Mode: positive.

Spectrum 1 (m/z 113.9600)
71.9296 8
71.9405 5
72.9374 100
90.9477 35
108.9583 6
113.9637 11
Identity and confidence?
Reads as inorganic or metal-containing ion. Elutes at 5.3 min.

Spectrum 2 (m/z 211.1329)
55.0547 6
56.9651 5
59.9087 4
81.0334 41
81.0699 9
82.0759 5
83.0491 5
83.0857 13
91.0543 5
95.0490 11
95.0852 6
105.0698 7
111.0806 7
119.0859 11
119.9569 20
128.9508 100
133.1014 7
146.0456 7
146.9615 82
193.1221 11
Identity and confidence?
Likely formula C12H18O3 ([M+H]+, ion C12H19O3+). Much of the strong signal is not assigned to this ion. Elutes at 5.3 min.

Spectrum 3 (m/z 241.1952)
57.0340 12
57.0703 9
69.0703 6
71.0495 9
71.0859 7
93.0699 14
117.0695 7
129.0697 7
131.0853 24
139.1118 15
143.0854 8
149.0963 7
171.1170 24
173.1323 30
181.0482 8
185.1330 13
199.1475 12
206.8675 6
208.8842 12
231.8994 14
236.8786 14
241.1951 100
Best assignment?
Ion formula probably C18H25+. Elutes at 5.4 min.
Annotated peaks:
- m/z 57.0703 C4H9+
- m/z 69.0703 C5H9+
- m/z 71.0859 C5H11+
- m/z 93.0699 C7H9+
- m/z 117.0695 C9H9+
- m/z 129.0697 C10H9+
- m/z 131.0853 C10H11+
- m/z 143.0854 C11H11+ (loss of C7H14)
- m/z 171.1170 C13H15+ (loss of C5H10)
- m/z 173.1323 C13H17+ (loss of C5H8)
- m/z 185.1330 C14H17+ (loss of C4H8)
- m/z 199.1475 C15H19+ (loss of C3H6)
- m/z 241.1951 C18H25+ precursor

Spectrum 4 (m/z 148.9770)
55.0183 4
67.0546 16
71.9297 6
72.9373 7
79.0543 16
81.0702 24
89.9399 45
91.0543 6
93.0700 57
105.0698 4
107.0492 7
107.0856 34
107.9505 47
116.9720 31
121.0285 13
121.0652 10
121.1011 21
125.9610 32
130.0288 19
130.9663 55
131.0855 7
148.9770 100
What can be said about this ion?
Reads as iron adduct ion (FeC2H7NO3+). Elutes at 5.4 min.

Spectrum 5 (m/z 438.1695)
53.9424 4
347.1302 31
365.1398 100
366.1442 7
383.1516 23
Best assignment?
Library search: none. Candidate ion formulas, none certain: C20H28N3O6S+, score 0.55. Top candidate: [M+H]+ of C20H27N3O6S. Elutes at 5.4 min.

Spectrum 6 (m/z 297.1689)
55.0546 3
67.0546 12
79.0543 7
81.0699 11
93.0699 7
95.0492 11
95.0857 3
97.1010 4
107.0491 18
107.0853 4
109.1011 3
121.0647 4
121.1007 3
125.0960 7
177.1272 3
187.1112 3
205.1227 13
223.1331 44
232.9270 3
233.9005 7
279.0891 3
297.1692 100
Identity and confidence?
Composition C16H25O5+; not identified further. This scan alone may not settle the call. Elutes at 5.4 min.
Annotated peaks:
- m/z 55.0546 C4H7+
- m/z 67.0546 C5H7+
- m/z 79.0543 C6H7+
- m/z 81.0699 C6H9+
- m/z 93.0699 C7H9+
- m/z 95.0492 C6H7O+
- m/z 95.0857 C7H11+
- m/z 97.1010 C7H13+
- m/z 107.0491 C7H7O+
- m/z 107.0853 C8H11+
- m/z 109.1011 C8H13+
- m/z 121.0647 C8H9O+
- m/z 121.1007 C9H13+
- m/z 125.0960 C8H13O+
- m/z 177.1272 C12H17O+
- m/z 187.1112 C13H15O+
- m/z 205.1227 C13H17O2+ (loss of C3H8O3)
- m/z 223.1331 C13H19O3+ (loss of C3H6O2)
- m/z 297.1692 C16H25O5+ precursor

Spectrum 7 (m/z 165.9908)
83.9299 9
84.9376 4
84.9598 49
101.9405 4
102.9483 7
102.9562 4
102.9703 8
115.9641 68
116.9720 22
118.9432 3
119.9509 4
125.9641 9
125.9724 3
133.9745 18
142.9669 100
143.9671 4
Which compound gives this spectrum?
Reads as inorganic or metal-containing ion. Elutes at 5.4 min.

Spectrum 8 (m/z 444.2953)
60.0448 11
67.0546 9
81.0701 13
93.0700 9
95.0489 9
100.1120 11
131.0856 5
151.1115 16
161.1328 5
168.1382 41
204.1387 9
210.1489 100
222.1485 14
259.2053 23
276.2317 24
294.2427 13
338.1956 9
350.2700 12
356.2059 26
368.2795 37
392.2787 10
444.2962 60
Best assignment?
Ion formula probably C23H42NO7+. This spectrum alone may not be enough to confirm it. Elutes at 5.4 min.
Annotated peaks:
- m/z 67.0546 C5H7+
- m/z 81.0701 C6H9+
- m/z 93.0700 C7H9+
- m/z 95.0489 C6H7O+
- m/z 131.0856 C10H11+
- m/z 151.1115 C10H15O+
- m/z 161.1328 C12H17+
- m/z 168.1382 C10H18NO+
- m/z 204.1387 C13H18NO+
- m/z 210.1489 C12H20NO2+
- m/z 222.1485 C13H20NO2+
- m/z 276.2317 C18H30NO+
- m/z 294.2427 C18H32NO2+
- m/z 350.2700 C21H36NO3+ (loss of C2H6O4)
- m/z 356.2059 C18H30NO6+ (loss of C5H12O)
- m/z 368.2795 C21H38NO4+ (loss of C2H4O3)
- m/z 444.2962 C23H42NO7+ precursor

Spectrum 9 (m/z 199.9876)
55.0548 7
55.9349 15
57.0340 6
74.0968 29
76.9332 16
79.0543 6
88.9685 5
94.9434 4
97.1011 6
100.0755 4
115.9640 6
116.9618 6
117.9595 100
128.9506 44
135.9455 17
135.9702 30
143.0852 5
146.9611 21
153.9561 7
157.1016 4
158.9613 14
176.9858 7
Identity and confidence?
Reads as inorganic or metal-containing ion. Elutes at 5.4 min.

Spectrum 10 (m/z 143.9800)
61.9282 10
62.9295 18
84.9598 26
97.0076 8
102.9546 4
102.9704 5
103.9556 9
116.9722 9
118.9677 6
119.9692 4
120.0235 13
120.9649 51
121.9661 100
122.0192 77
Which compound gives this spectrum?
Reads as inorganic or metal-containing ion. Elutes at 5.4 min.

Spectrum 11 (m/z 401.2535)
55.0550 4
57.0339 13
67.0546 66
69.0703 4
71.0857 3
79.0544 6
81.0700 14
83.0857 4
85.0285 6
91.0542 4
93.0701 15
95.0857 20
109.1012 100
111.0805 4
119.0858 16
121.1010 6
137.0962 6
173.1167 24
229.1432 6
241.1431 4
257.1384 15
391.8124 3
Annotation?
Likely formula C21H36O7 ([M+H]+, ion C21H37O7+). Elutes at 5.5 min.
Annotated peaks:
- m/z 57.0339 C3H5O+
- m/z 67.0546 C5H7+
- m/z 79.0544 C6H7+
- m/z 81.0700 C6H9+
- m/z 83.0857 C6H11+
- m/z 85.0285 C4H5O2+
- m/z 91.0542 C7H7+
- m/z 93.0701 C7H9+
- m/z 95.0857 C7H11+
- m/z 109.1012 C8H13+
- m/z 111.0805 C7H11O+
- m/z 119.0858 C9H11+
- m/z 121.1010 C9H13+
- m/z 137.0962 C9H13O+
- m/z 173.1167 C9H17O3+
- m/z 229.1432 C12H21O4+
- m/z 257.1384 C13H21O5+

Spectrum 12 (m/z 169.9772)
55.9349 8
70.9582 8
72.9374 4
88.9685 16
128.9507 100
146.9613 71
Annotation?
Reads as inorganic or metal-containing ion. Elutes at 5.5 min.

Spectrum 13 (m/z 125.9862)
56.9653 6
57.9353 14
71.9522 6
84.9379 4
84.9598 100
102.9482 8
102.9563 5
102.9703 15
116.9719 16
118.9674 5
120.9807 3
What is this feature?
Reads as inorganic or metal-containing ion. Elutes at 5.5 min.

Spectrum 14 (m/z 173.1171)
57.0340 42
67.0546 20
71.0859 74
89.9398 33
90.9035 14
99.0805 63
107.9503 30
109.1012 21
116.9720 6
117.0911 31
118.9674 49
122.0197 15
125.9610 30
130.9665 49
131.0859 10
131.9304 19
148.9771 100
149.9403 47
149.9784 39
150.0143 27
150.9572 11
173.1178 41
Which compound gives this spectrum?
Ion formula probably C9H17O3+. This scan alone may not settle the call. Much of the strong signal is not assigned to this ion. Elutes at 5.5 min.

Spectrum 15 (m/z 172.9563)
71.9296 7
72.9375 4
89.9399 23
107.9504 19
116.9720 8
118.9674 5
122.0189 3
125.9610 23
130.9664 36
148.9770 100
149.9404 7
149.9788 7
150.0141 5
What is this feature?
Reads as inorganic or metal-containing ion. Elutes at 5.5 min.

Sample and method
Organism or sample type: Mus musculus
Mass spectrometer: Q Exactive
Study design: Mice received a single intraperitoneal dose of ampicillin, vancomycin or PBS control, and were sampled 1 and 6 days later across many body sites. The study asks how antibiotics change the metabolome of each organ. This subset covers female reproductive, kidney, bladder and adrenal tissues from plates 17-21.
Sex: female
Material: adrenal gland
Method: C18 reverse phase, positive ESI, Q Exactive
Extract: methanol-water (1:1)
Project: ABX 3D Mouse Plates 17-21
Tags: Antibiotics, mouse models
Accession: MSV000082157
